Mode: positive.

Scan(spectrum="F1", precursorMz=310.1290, charge="1+", mzs=[55.0548,57.0704,69.0704,83.0859,125.1325,167.9934,292.1183,310.1288], intensities=[2,3,26,10,2,92,100,29], ann=["","","C5H9+","C6H11+","","C7H6NS2+","C16H22NS2+ loss of H2O","precursor"])
Assignment: Likely formula C16H23NOS2 ([M+H]+, ion C16H24NOS2+). Likely class: Benzothiazoles. Retention time: 17.3 min.

Scan(spectrum="F2", precursorMz=428.3001, charge="1+", mzs=[54.0804,57.0706,73.0289,89.0600,121.0648,133.0858,165.0907,178.8023,209.1161,233.1909,271.1536,271.1820,277.2171,296.9631,299.1480,383.2778,411.2329,428.2988], intensities=[3,37,64,24,32,16,28,3,6,5,92,3,6,4,39,5,5,100], ann=["","C4H9+","C3H5O2+","","C8H9O+","","C10H13O2+","","","C16H25O+","C14H23O5+","","C18H29O2+","","C15H23O6+","","","precursor"])
Assignment: Likely formula C23H38O6 ([M+NH4]+, ion C23H42NO6+). Likely class: Benzene and substituted derivatives. Retention time: 17.2 min.
Possible structures for C23H38O6 [M+NH4]+ (probability): 0.19 CC(C)(C)CC(C)(C)c1ccc(OCCOCCOCCOCCOC=O)cc1 (in silico) | 0.81 other

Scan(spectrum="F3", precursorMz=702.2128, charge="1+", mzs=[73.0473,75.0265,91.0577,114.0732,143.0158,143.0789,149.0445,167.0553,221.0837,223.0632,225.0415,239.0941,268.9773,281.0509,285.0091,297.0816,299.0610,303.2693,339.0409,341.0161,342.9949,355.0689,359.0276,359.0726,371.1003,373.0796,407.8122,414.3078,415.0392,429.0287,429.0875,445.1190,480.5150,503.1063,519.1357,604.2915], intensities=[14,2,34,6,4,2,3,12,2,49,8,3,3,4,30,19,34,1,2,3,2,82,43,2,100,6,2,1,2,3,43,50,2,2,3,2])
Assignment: Reads as siloxane background ion. Retention time: 17.2 min.

Scan(spectrum="F4", precursorMz=705.4930, mzs=[67.0547,69.0703,81.0703,83.0860,91.0579,95.0857,97.1015,109.1013,121.1011,123.1169,135.1166,147.0438,161.1322,217.1946,223.0635,235.2050,253.2154,271.2262,355.0690,356.0698,357.0677,358.0670,361.0254,371.1000,372.1008,373.0993,374.0996,431.0853,432.0853,448.1177,469.4050,487.4144,505.4242,523.4347,541.4459,669.4664], intensities=[8,11,18,10,20,19,14,13,24,8,25,100,8,33,14,38,33,15,8,16,15,12,12,12,22,22,12,10,9,12,13,36,97,79,10,9], ann=["C5H7+","C5H9+","C6H9+","C6H11+","","C7H11+","C7H13+","C8H13+","C9H13+","C9H15+","C10H15+","C9H7O2+","C12H17+","C16H25+","","C16H27O+","C16H29O2+","C16H31O3+","","","","","","","","","","","","","C32H53O2+","C32H55O3+","C32H57O4+","C32H59O5+","C32H61O6+",""])
Assignment: Likely formula C41H68O9 ([M+H]+, ion C41H69O9+). Retention time: 17.1 min.

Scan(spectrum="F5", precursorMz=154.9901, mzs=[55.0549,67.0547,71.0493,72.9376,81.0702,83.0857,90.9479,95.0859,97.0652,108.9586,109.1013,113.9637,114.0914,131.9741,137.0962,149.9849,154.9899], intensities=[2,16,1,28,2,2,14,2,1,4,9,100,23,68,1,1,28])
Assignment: Reads as inorganic or metal-containing ion. Retention time: 17.3 min.

Scan(spectrum="F6", precursorMz=472.3266, charge="1+", mzs=[57.0705,73.0290,89.0599,97.0021,113.0171,116.0524,121.0643,125.0535,129.1732,133.0855,134.1361,165.0904,172.1151,173.1184,209.1170,233.1891,277.2169,315.1792,406.7407,427.3034,449.4940,472.3251], intensities=[22,23,12,7,4,5,13,5,4,15,4,17,8,5,8,7,7,30,4,14,4,100], ann=["C4H9+","C3H5O2+","","","","","C8H9O+","","","","","C10H13O2+","","","C12H17O3+","C16H25O+","C18H29O2+","C16H27O6+","","","","precursor"])
Assignment: Likely formula C25H42O7 ([M+NH4]+, ion C25H46NO7+). Likely class: Benzene and substituted derivatives. Retention time: 17.1 min.
Possible structures for C25H42O7 [M+NH4]+ (probability): 0.17 CC(C)(C)CC(C)(C)c1ccc(OCCOCCOCCOCCOCCOC=O)cc1 (in silico) | 0.83 other

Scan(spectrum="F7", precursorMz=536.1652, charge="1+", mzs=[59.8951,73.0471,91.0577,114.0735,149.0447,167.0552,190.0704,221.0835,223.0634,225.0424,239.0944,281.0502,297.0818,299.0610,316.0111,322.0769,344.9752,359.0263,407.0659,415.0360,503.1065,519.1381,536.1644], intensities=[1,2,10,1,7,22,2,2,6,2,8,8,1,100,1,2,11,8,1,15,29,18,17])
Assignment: Reads as siloxane background ion. Retention time: 17.4 min.

Scan(spectrum="F8", precursorMz=727.4749, charge="1+", mzs=[56.0588,61.9134,74.0912,166.9908,214.9665,457.2550,557.1648,563.4269,727.4740], intensities=[3,3,3,3,3,4,3,38,100], ann=["","","","","","C25H38NaO6+","","C32H60NaO6+","precursor"])
Assignment: Likely formula C41H68O9 ([M+Na]+, ion C41H68NaO9+). Another ion of the same compound would help confirm this. Retention time: 17.1 min.

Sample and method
Sample origin: Solanum argenteum
MS platform: Q Exactive Plus
Preparation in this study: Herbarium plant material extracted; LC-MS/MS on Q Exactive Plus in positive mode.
Method: positive mode, Q Exactive Plus
Material: herbarium plant specimen
Project: RFA Herbarium Solanum samples 2018
